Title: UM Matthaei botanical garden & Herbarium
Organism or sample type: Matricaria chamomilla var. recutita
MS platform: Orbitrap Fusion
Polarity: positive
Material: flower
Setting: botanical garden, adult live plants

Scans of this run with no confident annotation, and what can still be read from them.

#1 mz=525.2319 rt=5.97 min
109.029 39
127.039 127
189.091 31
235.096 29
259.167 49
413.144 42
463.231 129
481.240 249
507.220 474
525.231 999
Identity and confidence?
C24H38NaO11+; most likely C24H38O11 as [M+Na]+. No structure assigned.
Annotated peaks: 525.231 = C24H38NaO11+ precursor | 507.220 = C24H36NaO10+ (H2O lost) | 481.240 = C23H38NaO9+ (CO2 lost) | 463.231 = C23H36NaO8+ (CH2O3 lost) | 259.167 = C15H24NaO2+ | 235.096 = C13H15O4+ | 189.091 = C12H13O2+ | 127.039 = C6H7O3+ | 109.029 = C6H5O2+

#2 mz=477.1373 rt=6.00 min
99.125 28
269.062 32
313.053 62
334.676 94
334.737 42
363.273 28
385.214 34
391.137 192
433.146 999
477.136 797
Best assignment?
Tentative composition C21H26NaO11+. This scan alone may not settle the call.
Annotated peaks: 477.136 = C21H26NaO11+ precursor | 433.146 = C20H26NaO9+ (CO2 lost) | 391.137 = C18H24NaO8+ (C3H2O3 lost) | 313.053 = C11H14NaO9+ (C10H12O2 lost)

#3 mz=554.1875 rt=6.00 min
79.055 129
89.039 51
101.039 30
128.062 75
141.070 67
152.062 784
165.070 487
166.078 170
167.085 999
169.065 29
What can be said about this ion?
C25H32NO13+; most likely C25H28O13 as [M+NH4]+. No structure assigned. Another ion of the same compound would help confirm this.
Annotated peaks: 167.085 = C13H11+ | 166.078 = C13H10+• | 165.070 = C13H9+ | 152.062 = C12H8+• | 141.070 = C11H9+ | 89.039 = C7H5+ | 79.055 = C6H7+

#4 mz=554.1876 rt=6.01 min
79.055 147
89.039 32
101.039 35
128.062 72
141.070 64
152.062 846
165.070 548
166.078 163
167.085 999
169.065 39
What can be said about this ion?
C25H32NO13+; most likely C25H28O13 as [M+NH4]+. No structure assigned. Another ion of the same compound would help confirm this.
Annotated peaks: 167.085 = C13H11+ | 166.078 = C13H10+• | 165.070 = C13H9+ | 152.062 = C12H8+• | 141.070 = C11H9+ | 79.055 = C6H7+

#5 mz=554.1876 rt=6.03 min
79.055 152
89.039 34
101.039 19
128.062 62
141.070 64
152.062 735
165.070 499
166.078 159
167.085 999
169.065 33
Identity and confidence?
C25H32NO13+; most likely C25H28O13 as [M+NH4]+. No structure assigned. Another ion of the same compound would help confirm this.
Annotated peaks: 167.085 = C13H11+ | 166.078 = C13H10+• | 165.070 = C13H9+ | 152.062 = C12H8+• | 141.070 = C11H9+ | 79.055 = C6H7+

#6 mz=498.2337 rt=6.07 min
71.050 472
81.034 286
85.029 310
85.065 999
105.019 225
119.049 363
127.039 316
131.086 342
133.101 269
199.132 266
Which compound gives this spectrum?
C24H36NO10+; most likely C24H32O10 as [M+NH4]+. No structure assigned.
Annotated peaks: 199.132 = C11H19O3+ | 133.101 = C10H13+ | 131.086 = C10H11+ | 127.039 = C6H7O3+ | 119.049 = C8H7O+ | 105.019 = C3H5O4+ | 85.065 = C5H9O+ | 85.029 = C4H5O2+ | 81.034 = C5H5O+ | 71.050 = C4H7O+

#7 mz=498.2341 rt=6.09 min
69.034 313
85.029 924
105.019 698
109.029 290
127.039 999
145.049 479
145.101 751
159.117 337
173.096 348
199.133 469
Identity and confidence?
Tentative composition C24H36NO10+.
Annotated peaks: 199.133 = C11H19O3+ | 173.096 = C12H13O+ | 159.117 = C12H15+ | 145.101 = C11H13+ | 145.049 = C6H9O4+ | 127.039 = C6H7O3+ | 109.029 = C6H5O2+ | 105.019 = C3H5O4+ | 85.029 = C4H5O2+ | 69.034 = C4H5O+

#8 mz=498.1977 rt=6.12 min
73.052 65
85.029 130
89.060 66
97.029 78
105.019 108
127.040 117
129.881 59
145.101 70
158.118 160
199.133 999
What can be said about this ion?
Tentative composition C23H32NO11+. This scan alone may not settle the call.
Annotated peaks: 199.133 = C11H19O3+ | 158.118 = C8H16NO2+ | 145.101 = C11H13+ | 127.040 = C6H7O3+ | 105.019 = C3H5O4+ | 97.029 = C5H5O2+ | 89.060 = C4H9O2+ | 85.029 = C4H5O2+

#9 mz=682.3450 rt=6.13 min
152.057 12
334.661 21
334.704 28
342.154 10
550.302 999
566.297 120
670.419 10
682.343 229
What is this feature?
Candidate ion formulas, none certain: C34H52NO13+ 0.18. Losses from the precursor: C5H8O4 to 550.302.

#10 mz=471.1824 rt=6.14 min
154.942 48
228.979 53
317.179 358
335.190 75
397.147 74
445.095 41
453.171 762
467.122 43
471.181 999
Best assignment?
Candidate ion formulas, none certain: C22H38ClKO4P+ 0.11. Losses from the precursor: H2O to 453.171.

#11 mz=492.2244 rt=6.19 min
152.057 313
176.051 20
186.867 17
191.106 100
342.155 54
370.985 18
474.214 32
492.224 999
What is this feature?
C26H30N5O5+; most likely C26H29N5O5 as [M+H]+. No structure assigned. Class: Imidazopyrimidines.
Annotated peaks: 492.224 = C26H30N5O5+ precursor | 474.214 = C26H28N5O4+ (H2O lost) | 342.155 = C17H20N5O3+ (C9H10O2 lost) | 191.106 = C12H15O2+ | 152.057 = C5H6N5O+

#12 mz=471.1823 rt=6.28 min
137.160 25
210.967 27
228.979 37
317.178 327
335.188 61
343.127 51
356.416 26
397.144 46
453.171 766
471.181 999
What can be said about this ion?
Tentatively CC(O)CC(=O)OC(C)CC(=O)OC(C)CC(=O)OC(C)CC(=O)OC(C)CC(=O)O (C20H32O11, [M+Na]+). This scan alone may not settle the call.
Annotated peaks: 471.181 = C20H32NaO11+ precursor | 453.171 = C20H30NaO10+ (H2O lost)
Candidates for C20H32O11 [M+Na]+, with the chance of each: CC(O)CC(=O)OC(C)CC(=O)OC(C)CC(=O)OC(C)CC(=O)OC(C)CC(=O)O, p=67% | other, p=33%

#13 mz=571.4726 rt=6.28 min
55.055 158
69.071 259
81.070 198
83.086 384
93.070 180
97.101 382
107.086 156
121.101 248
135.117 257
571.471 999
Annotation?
Tentative composition C37H63O4+.
Annotated peaks: 571.471 = C37H63O4+ precursor | 135.117 = C10H15+ | 121.101 = C9H13+ | 107.086 = C8H11+ | 97.101 = C7H13+ | 93.070 = C7H9+ | 83.086 = C6H11+ | 81.070 = C6H9+ | 69.071 = C5H9+ | 55.055 = C4H7+

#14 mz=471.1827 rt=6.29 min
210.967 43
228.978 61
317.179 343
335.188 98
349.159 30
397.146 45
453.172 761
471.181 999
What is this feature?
Tentatively CC(O)CC(=O)OC(C)CC(=O)OC(C)CC(=O)OC(C)CC(=O)OC(C)CC(=O)O (C20H32O11, [M+Na]+). Class: Carboxylic acids and derivatives. This scan alone may not settle the call.
Annotated peaks: 471.181 = C20H32NaO11+ precursor | 453.172 = C20H30NaO10+ (H2O lost) | 397.146 = C17H26NaO9+ (C3H6O2 lost)
Candidates for C20H32O11 [M+Na]+, with the chance of each: CC(O)CC(=O)OC(C)CC(=O)OC(C)CC(=O)OC(C)CC(=O)OC(C)CC(=O)O, p=68% | other, p=32%

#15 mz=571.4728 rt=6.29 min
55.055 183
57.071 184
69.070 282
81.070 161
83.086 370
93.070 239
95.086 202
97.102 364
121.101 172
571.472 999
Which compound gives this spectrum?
Tentative composition C37H63O4+.
Annotated peaks: 571.472 = C37H63O4+ precursor | 121.101 = C9H13+ | 97.102 = C7H13+ | 95.086 = C7H11+ | 93.070 = C7H9+ | 83.086 = C6H11+ | 81.070 = C6H9+ | 69.070 = C5H9+ | 57.071 = C4H9+ | 55.055 = C4H7+

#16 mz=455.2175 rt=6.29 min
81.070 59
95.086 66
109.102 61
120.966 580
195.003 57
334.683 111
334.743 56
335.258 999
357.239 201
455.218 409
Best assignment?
C21H37NaO7P+; most likely C21H37O7P as [M+Na]+. No structure assigned.
Annotated peaks: 455.218 = C21H37NaO7P+ precursor | 357.239 = C21H34NaO3+ (H3PO4 lost) | 335.258 = C19H36NaO3+ (C2HO4P lost) | 195.003 = C3H9NaO6P+ | 109.102 = C8H13+ | 95.086 = C7H11+ | 81.070 = C6H9+

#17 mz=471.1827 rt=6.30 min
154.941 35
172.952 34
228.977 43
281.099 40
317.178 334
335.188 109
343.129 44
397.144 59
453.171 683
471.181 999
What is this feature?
Tentative composition C20H32NaO11+. This scan alone may not settle the call.

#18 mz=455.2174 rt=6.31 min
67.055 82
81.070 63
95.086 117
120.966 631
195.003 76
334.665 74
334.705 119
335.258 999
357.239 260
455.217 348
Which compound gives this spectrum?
C21H37NaO7P+; most likely C21H37O7P as [M+Na]+. No structure assigned. Class: Glycerophospholipids.
Annotated peaks: 455.217 = C21H37NaO7P+ precursor | 357.239 = C21H34NaO3+ (H3PO4 lost) | 335.258 = C19H36NaO3+ (C2HO4P lost) | 195.003 = C3H9NaO6P+ | 95.086 = C7H11+ | 81.070 = C6H9+ | 67.055 = C5H7+

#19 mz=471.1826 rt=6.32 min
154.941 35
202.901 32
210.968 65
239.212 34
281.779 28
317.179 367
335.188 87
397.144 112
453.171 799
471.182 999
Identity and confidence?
Tentative composition C20H32NaO11+. This scan alone may not settle the call.

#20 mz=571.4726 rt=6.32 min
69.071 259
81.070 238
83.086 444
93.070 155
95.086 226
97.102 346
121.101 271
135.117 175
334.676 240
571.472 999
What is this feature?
Tentative composition C37H63O4+.
Annotated peaks: 571.472 = C37H63O4+ precursor | 135.117 = C10H15+ | 121.101 = C9H13+ | 97.102 = C7H13+ | 95.086 = C7H11+ | 93.070 = C7H9+ | 83.086 = C6H11+ | 81.070 = C6H9+ | 69.071 = C5H9+

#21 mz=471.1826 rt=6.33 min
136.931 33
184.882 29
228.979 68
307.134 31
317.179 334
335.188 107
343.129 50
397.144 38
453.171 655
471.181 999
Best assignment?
Tentatively CC(O)CC(=O)OC(C)CC(=O)OC(C)CC(=O)OC(C)CC(=O)OC(C)CC(=O)O (C20H32O11, [M+Na]+). Class: Carboxylic acids and derivatives. This scan alone may not settle the call.
Annotated peaks: 471.181 = C20H32NaO11+ precursor | 453.171 = C20H30NaO10+ (H2O lost)
Candidates for C20H32O11 [M+Na]+, with the chance of each: CC(O)CC(=O)OC(C)CC(=O)OC(C)CC(=O)OC(C)CC(=O)OC(C)CC(=O)O, p=67% | other, p=33%

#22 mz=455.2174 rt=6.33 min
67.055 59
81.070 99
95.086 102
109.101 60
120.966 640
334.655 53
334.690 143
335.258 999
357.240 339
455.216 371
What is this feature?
C21H37NaO7P+; most likely C21H37O7P as [M+Na]+. No structure assigned.
Annotated peaks: 455.216 = C21H37NaO7P+ precursor | 357.240 = C21H34NaO3+ (H3PO4 lost) | 335.258 = C19H36NaO3+ (C2HO4P lost) | 109.101 = C8H13+ | 95.086 = C7H11+ | 81.070 = C6H9+ | 67.055 = C5H7+

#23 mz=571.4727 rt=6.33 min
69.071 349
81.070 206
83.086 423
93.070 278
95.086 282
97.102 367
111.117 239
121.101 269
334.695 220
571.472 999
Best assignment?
Tentative composition C37H63O4+.
Annotated peaks: 571.472 = C37H63O4+ precursor | 121.101 = C9H13+ | 111.117 = C8H15+ | 97.102 = C7H13+ | 95.086 = C7H11+ | 93.070 = C7H9+ | 83.086 = C6H11+ | 81.070 = C6H9+ | 69.071 = C5H9+

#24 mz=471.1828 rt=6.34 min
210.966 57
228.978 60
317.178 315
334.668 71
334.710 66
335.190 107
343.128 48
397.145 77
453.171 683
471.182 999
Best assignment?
Tentative composition C20H32NaO11+. This scan alone may not settle the call.

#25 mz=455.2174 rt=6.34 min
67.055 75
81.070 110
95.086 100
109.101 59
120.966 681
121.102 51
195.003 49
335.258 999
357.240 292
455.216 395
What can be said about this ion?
C21H37NaO7P+; most likely C21H37O7P as [M+Na]+. No structure assigned. Class: Glycerophospholipids.
Annotated peaks: 455.216 = C21H37NaO7P+ precursor | 357.240 = C21H34NaO3+ (H3PO4 lost) | 335.258 = C19H36NaO3+ (C2HO4P lost) | 195.003 = C3H9NaO6P+ | 121.102 = C9H13+ | 109.101 = C8H13+ | 95.086 = C7H11+ | 81.070 = C6H9+ | 67.055 = C5H7+

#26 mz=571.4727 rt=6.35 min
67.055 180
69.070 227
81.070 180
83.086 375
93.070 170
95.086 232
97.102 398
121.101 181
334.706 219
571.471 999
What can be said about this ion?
Tentative composition C37H63O4+.
Annotated peaks: 571.471 = C37H63O4+ precursor | 121.101 = C9H13+ | 97.102 = C7H13+ | 95.086 = C7H11+ | 93.070 = C7H9+ | 83.086 = C6H11+ | 81.070 = C6H9+ | 69.070 = C5H9+ | 67.055 = C5H7+

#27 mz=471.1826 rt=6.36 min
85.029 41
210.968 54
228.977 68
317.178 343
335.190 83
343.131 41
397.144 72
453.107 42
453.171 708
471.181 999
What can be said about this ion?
Tentative composition C20H32NaO11+. This scan alone may not settle the call.

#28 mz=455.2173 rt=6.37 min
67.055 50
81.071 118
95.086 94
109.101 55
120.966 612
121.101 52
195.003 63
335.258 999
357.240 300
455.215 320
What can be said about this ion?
Ion formula C21H37NaO7P+; adduct and structure open.

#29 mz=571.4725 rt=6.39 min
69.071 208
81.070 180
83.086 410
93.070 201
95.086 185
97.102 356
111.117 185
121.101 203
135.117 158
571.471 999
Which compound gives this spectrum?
Tentative composition C37H63O4+.
Annotated peaks: 571.471 = C37H63O4+ precursor | 135.117 = C10H15+ | 121.101 = C9H13+ | 111.117 = C8H15+ | 97.102 = C7H13+ | 95.086 = C7H11+ | 93.070 = C7H9+ | 83.086 = C6H11+ | 81.070 = C6H9+ | 69.071 = C5H9+

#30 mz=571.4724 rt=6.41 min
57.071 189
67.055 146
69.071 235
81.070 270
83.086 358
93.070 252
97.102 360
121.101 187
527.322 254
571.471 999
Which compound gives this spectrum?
Tentative composition C37H63O4+.
Annotated peaks: 571.471 = C37H63O4+ precursor | 121.101 = C9H13+ | 97.102 = C7H13+ | 93.070 = C7H9+ | 83.086 = C6H11+ | 81.070 = C6H9+ | 69.071 = C5H9+ | 67.055 = C5H7+ | 57.071 = C4H9+
